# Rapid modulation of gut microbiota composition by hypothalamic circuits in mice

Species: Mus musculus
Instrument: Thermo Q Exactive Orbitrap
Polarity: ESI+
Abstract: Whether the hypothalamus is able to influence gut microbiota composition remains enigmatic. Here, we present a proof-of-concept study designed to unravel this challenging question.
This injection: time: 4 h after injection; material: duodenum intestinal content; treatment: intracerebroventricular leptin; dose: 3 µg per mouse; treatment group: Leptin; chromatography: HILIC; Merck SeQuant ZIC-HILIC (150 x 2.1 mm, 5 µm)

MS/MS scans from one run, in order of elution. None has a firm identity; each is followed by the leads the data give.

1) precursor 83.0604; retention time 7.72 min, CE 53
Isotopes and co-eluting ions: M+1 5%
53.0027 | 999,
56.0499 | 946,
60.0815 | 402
Ion C4H7N2+, likely [M+H]+ of C4H6N2; structure open.

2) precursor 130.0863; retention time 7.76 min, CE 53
88.0394 | 999 "C3H6NO2+ loss of C3H6",
71.0129 | 746 "C3H3O2+ loss of C3H9N",
70.0653 | 603 "C4H8N+ loss of C2H4O2",
84.0808 | 556 "C5H10N+ loss of CH2O2",
112.1121 | 406,
86.0601 | 350 "C4H8NO+ loss of C2H4O",
130.0863 | 323 "C6H12NO2+ (precursor)",
57.0703 | 245 "C4H9+ loss of C2H3NO2",
74.0967 | 218 "C4H12N+ loss of C2O2",
71.0605 | 191,
60.0559 | 173,
87.0041 | 131,
85.0397 | 91,
113.9640 | 88,
112.0758 | 76 "C6H10NO+ loss of H2O",
56.0499 | 63 "C3H6N+ loss of C3H6O2",
68.0497 | 62 "C4H6N+ loss of C2H6O2",
92.0009 | 56,
72.9370 | 50,
70.0291 | 46 "C3H4NO+ loss of C3H8O",
58.0653 | 43 "C3H8N+ loss of C3H4O2",
85.0509 | 41,
92.0060 | 36,
114.1051 | 36,
88.0870 | 35,
84.0443 | 34,
96.0095 | 32,
94.0653 | 32,
73.0424 | 32,
59.0605 | 28,
56.9416 | 25,
55.0543 | 25
Ion C6H12NO2+, likely [M+H]+ of C6H11NO2; structure open. Confidence 0.80. The spectrum may be mixed.

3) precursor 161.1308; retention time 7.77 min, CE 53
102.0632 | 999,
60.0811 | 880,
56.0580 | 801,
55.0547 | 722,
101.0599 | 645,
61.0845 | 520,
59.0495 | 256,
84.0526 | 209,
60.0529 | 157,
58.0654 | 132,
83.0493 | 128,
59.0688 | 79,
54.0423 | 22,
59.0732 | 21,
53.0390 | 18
Fragments with one fitting formula: 55.0547 C4H7+. Formula: undetermined. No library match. The spectrum may be mixed.

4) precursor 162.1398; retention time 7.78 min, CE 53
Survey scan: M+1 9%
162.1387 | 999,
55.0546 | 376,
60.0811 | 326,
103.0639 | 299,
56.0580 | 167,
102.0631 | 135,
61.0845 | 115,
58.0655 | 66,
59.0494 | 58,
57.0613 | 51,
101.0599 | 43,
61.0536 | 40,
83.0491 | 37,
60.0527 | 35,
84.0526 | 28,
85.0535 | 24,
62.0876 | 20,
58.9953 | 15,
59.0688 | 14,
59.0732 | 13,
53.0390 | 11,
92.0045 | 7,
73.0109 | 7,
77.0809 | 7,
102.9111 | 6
The ion is C8H18NO2+. What was isolated is the M+2 isotope of that ion. Confidence 0.98.

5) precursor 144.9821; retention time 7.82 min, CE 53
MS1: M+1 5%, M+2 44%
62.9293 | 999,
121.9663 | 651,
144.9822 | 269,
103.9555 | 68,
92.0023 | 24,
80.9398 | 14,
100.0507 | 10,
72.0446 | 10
Reads as inorganic or metal-containing ion. Confidence 0.80.

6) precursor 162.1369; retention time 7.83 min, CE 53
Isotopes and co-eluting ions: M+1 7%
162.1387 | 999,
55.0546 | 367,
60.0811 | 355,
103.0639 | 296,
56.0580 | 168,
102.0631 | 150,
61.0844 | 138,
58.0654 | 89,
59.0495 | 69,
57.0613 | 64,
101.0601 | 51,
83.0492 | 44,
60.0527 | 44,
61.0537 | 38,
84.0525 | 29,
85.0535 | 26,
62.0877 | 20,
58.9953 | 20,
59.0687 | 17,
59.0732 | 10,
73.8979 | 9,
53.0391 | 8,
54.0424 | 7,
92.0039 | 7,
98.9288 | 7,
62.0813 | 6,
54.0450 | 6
Losses from the precursor: C3H9N to 103.0639. Formula: undetermined. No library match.

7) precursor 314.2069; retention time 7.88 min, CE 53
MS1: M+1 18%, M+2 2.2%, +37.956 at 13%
70.0653 | 999 "C4H8N+",
314.2076 | 191 "C15H28N3O4+ (precursor)",
197.1287 | 122 "C10H17N2O2+",
72.0809 | 88 "C4H10N+",
169.1335 | 81 "C9H17N2O+",
55.0545 | 21,
217.1552 | 13
Tentatively Pro-Val-Val, CC(C)C(NC(=O)C(NC(=O)C1CCCN1)C(C)C)C(=O)O or a related isomer (C15H27N3O4, [M+H]+). Confidence 0.67.
Structure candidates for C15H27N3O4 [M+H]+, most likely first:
  Pro-Val-Val, CC(C)C(NC(=O)C(NC(=O)C1CCCN1)C(C)C)C(=O)O 67%
  not listed 33%

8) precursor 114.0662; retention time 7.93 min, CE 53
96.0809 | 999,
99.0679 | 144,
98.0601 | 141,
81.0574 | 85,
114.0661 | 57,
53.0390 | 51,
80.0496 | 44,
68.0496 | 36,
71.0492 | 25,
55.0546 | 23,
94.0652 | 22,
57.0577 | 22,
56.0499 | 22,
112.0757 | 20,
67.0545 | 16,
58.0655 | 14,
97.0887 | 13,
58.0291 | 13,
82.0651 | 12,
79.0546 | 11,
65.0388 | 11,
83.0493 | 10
The ion is C4H8N3O+. This scan alone may not settle the call. The spectrum may be mixed.

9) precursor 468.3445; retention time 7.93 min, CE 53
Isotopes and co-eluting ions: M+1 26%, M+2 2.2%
468.3467 | 999 "C23H51NO6P+ (precursor)",
98.9842 | 344 "H4O4P+",
450.3360 | 217 "C23H49NO5P+ loss of H2O",
62.0604 | 206 "C2H8NO+",
425.3031 | 157 "C21H46O6P+ loss of C2H5N",
57.0703 | 115 "C4H9+",
71.0855 | 82 "C5H11+",
75.0443 | 59 "C3H7O2+",
52.0381 | 50,
57.0338 | 28 "C3H5O+",
92.0044 | 23,
327.2920 | 22,
58.0656 | 21 "C3H8N+",
208.9170 | 18,
52.0359 | 18,
59.9994 | 14
A weak lead: LPE O-18:0, C23H50NO6P, [M+H]+. Confidence 0.62.

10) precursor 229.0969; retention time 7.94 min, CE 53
70.0653 | 999 "C4H8N+",
183.0918 | 165 "C12H11N2+ loss of CH2O2",
229.0973 | 113 "C13H13N2O2+ (precursor)",
115.0543 | 106 "C9H7+",
168.0682 | 17
Best ion formula, uncertain: C13H13N2O2+. Confidence 0.84. The spectrum may be mixed.

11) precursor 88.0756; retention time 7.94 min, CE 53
71.0493 | 999 "C4H7O+ loss of NH3",
88.0758 | 467 "C4H10NO+ (precursor)",
71.0129 | 326,
70.0653 | 236 "C4H8N+ loss of H2O",
71.0856 | 127,
53.0026 | 44
Likely 4-Aminobutanal, NCCCC=O (C4H9NO, [M+H]+). Confidence 0.73. The spectrum may be mixed.
Structure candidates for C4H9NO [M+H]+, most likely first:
  4-Aminobutanal, NCCCC=O 73%
  Butyramide, CCCC(N)=O 4%
  not listed 23%

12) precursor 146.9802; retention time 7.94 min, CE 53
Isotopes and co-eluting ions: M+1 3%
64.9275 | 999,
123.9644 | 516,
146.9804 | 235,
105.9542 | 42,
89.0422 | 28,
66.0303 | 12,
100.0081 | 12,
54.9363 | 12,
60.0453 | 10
Reads as inorganic or metal-containing ion. Confidence 0.80.

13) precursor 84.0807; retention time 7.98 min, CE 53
84.0810 | 999 "C5H10N+ (precursor)",
57.0704 | 161 "C4H9+ loss of HCN",
56.0498 | 133 "C3H6N+ loss of C2H4",
53.0026 | 130
The ion is C5H10N+. This scan alone may not settle the call. Confidence 0.98. The spectrum may be mixed.
Structure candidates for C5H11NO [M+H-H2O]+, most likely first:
  Isovaleramide, CC(C)CC(N)=O 18%
  N-Butylformamide, CCCCNC=O 4%
  not listed 78%

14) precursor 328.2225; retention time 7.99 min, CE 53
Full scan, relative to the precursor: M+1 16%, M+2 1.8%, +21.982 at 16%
70.0653 | 999 "C4H8N+",
328.2231 | 294 "C16H30N3O4+ (precursor)",
215.1391 | 157 "C10H19N2O3+",
72.0809 | 84 "C4H10N+",
86.0964 | 74 "C5H12N+",
211.1443 | 36,
55.0546 | 20,
229.1550 | 15,
98.0604 | 12,
183.1489 | 12,
90.0915 | 11
Tentatively CCC(C)C(NC(=O)C1CCCN1C(=O)C(N)C(C)C)C(=O)O or a related isomer (C16H29N3O4, [M+H]+). Confidence 0.52.
Structure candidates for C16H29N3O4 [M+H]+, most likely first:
  Ile-Pro-Val, CCC(C)C(N)C(=O)N1CCCC1C(=O)NC(C(=O)O)C(C)C 28%
  Leu-Pro-Val, CC(C)CC(N)C(=O)N1CCCC1C(=O)NC(C(=O)O)C(C)C 10%
  CCC(C)C(NC(=O)C1CCCN1C(=O)C(N)C(C)C)C(=O)O 3%
  not listed 59%

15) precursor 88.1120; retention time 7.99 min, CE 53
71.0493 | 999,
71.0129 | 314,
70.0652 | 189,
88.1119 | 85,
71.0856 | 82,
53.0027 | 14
The ion is C5H14N+. This scan alone may not settle the call. Some main peaks are unassigned, so the spectrum may be mixed. The spectrum may be mixed.

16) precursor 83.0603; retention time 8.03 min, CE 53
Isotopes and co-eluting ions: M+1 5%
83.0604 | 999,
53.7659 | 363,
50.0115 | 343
The ion is C4H7N2+. This scan alone may not settle the call.
